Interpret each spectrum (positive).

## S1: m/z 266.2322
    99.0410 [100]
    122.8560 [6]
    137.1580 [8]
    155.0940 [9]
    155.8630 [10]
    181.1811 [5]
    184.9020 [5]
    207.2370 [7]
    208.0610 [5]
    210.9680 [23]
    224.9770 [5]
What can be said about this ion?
Ion formula probably C13H32NO4+. Another ion of the same compound would help confirm this. Much of the strong signal is not assigned to this ion. Observed at 16 s.

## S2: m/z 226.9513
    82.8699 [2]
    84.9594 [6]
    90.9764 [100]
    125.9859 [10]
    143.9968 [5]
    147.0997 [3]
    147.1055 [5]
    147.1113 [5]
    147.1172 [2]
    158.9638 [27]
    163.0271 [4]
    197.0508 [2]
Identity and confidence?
Likely inorganic or metal-containing ion. Observed at 23 s.

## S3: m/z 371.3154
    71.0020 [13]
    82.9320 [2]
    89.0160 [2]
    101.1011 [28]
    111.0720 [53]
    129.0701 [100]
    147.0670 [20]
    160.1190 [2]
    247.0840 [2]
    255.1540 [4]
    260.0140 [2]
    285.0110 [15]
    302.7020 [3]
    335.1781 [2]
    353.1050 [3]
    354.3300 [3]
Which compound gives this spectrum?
Composition C22H43O4+; not identified further. This scan alone may not settle the call. Much of the strong signal is not assigned to this ion. Observed at 25 s.

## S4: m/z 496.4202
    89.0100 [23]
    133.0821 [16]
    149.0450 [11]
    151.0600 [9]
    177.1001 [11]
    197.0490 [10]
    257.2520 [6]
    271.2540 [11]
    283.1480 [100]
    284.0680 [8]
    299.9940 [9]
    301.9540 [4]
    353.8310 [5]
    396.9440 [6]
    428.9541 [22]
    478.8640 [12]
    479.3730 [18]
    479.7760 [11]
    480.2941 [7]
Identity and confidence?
Low-mass fragments fit 151.0600 C5H11O5+, 149.0450 C6H5N4O+. Observed at 22 s.

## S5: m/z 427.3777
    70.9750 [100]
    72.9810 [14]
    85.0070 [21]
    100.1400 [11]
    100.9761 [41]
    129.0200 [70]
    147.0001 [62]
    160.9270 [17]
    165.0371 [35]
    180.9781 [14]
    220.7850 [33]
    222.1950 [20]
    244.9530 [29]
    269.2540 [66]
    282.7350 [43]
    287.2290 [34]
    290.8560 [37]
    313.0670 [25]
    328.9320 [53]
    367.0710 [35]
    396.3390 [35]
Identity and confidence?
Composition C26H51O4+; not identified further. This scan alone may not settle the call. Much of the strong signal is not assigned to this ion. Observed at 6 s.

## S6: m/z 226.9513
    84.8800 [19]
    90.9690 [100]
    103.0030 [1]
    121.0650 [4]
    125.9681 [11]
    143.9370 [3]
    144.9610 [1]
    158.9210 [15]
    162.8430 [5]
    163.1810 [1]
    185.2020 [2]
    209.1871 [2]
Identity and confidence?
Likely inorganic or metal-containing ion. Observed at 5 s.

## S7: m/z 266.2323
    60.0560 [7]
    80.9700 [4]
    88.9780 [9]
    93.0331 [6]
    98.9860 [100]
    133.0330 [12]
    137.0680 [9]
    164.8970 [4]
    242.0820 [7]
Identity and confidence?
Ion formula probably C13H32NO4+. Another ion of the same compound would help confirm this. Much of the strong signal is not assigned to this ion. Observed at 10 s.

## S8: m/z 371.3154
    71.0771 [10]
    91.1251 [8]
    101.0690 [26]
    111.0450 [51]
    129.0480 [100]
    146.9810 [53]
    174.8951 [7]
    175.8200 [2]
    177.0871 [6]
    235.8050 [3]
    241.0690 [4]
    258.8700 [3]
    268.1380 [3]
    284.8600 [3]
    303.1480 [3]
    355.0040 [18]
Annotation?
Composition C22H43O4+; not identified further. This scan alone may not settle the call. Much of the strong signal is not assigned to this ion. Observed at 2 s.

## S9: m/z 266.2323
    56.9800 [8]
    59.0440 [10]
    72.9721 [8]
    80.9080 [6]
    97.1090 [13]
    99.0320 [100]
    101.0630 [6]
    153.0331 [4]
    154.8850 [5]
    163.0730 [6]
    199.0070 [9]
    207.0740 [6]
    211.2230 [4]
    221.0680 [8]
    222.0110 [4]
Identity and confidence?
Composition C13H32NO4+; not identified further. Another ion of the same compound would help confirm this. Observed at 24 s.

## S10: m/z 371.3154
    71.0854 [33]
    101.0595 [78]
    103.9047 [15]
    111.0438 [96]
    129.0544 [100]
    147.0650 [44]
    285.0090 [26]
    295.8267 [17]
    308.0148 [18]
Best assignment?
C22H43O4+; most likely C22H42O4 as [M+H]+. No structure assigned. Class: Fatty Acyls. Observed at 3 s.
Ranked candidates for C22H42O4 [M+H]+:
  Di(2-ethylhexyl) adipate, CCCCC(CC)COC(=O)CCCCC(=O)OCC(CC)CCCC (0.30)
  Dioctyl adipate, CCCCCCCCOC(=O)CCCCC(=O)OCCCCCCCC (0.07)
  not listed (0.63)
Fragment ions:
  147.0650: C6H11O4+
  129.0544: C6H9O3+
  111.0438: C6H7O2+
  101.0595: C5H9O2+
  71.0854: C5H11+

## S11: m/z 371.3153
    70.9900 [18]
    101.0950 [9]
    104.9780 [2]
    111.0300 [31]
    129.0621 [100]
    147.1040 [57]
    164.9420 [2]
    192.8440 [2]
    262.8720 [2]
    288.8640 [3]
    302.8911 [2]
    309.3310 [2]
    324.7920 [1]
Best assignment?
Composition C22H43O4+; not identified further. This scan alone may not settle the call. Much of the strong signal is not assigned to this ion. Observed at 9 s.

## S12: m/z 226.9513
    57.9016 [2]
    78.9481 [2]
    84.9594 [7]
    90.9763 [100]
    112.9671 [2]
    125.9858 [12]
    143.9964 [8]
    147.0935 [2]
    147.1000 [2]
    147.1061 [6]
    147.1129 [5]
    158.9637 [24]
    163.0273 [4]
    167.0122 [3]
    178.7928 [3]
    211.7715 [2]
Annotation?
Likely inorganic or metal-containing ion. Observed at 18 s.

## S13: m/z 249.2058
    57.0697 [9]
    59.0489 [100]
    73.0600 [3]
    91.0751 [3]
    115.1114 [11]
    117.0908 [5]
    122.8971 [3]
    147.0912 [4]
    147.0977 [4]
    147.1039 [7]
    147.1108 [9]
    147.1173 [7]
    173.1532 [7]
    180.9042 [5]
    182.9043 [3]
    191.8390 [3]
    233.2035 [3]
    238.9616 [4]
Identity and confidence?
Ion formula probably C13H29O4+. The call may need more than this one scan. Observed at 20 s.
Fragment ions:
  173.1532: C10H21O2+ (loss of C3H8O2)
  147.1173: C11H15+
  117.0908: C6H13O2+
  115.1114: C7H15O+
  59.0489: C3H7O+
  57.0697: C4H9+

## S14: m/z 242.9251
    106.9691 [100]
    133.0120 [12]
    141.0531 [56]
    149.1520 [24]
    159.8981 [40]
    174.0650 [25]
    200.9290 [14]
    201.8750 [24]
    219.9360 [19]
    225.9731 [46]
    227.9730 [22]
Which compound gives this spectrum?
Likely inorganic or metal-containing ion. Observed at 13 s.

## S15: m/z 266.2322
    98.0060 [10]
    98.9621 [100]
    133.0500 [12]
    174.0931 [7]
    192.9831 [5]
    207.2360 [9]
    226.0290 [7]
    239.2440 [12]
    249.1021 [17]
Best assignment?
Composition C13H32NO4+; not identified further. Another ion of the same compound would help confirm this. Much of the strong signal is not assigned to this ion. Observed at 6 s.

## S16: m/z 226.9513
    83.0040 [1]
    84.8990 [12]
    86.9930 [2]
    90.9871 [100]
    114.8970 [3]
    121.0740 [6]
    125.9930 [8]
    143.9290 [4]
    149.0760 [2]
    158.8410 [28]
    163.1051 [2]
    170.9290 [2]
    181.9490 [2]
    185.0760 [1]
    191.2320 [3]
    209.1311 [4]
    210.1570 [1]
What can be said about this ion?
Likely inorganic or metal-containing ion. Observed at 23 s.

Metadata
Species: Komagataella phaffii
Mass spectrometer: Orbitrap ID-X
Study design: Lipidomics of the yeast Komagataella phaffii by reverse-phase LC-MS/MS and MSn on an Orbitrap ID-X. The data set serves lipid annotation using MS3 fragmentation; no experimental groups are compared.
Preparation in this study: Reverse phase Acquity HSS T3 column (2.1x150 mm, 1.8 um), ACN/water and IPA/ACN with ammonium formate and formic acid, 23 min gradient; Orbitrap ID-X, positive mode, MSn with ion trap MS3.
Method: reverse phase, positive mode, MSn (MS3) on Orbitrap ID-X
Material: yeast cells
Dataset: Komagataella phaffii lipids RP IDX
Tags: yeast, RP, lipids
